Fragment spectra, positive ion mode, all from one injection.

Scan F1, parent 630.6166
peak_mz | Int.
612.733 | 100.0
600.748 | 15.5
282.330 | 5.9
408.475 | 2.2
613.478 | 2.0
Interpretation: Likely inorganic or metal-containing ion. A better scan would help confirm this. Retention 24.5 min.

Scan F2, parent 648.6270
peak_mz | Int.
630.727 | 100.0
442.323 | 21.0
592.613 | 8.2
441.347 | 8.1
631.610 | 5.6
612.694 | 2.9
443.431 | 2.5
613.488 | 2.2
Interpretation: Best ion formula, uncertain: C42H82NO3+. Another ion of the same compound would help confirm this. Retention 24.7 min.

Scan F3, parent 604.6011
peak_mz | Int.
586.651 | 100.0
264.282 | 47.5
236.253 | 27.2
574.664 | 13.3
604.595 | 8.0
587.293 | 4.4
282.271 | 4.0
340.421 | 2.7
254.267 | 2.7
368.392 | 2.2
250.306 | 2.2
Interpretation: Ion formula C40H78NO2+; adduct and structure open. A better scan would help confirm this. Some main peaks are unassigned, so the spectrum may be mixed. Retention 24.7 min.

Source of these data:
Mass spectrometer: LTQ Velos ETD
Study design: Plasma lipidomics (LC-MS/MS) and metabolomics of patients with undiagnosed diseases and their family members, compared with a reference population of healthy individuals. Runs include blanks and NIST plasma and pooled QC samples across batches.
Run type: pooled QC
Method: LC-MS/MS lipidomics, positive mode
Dataset: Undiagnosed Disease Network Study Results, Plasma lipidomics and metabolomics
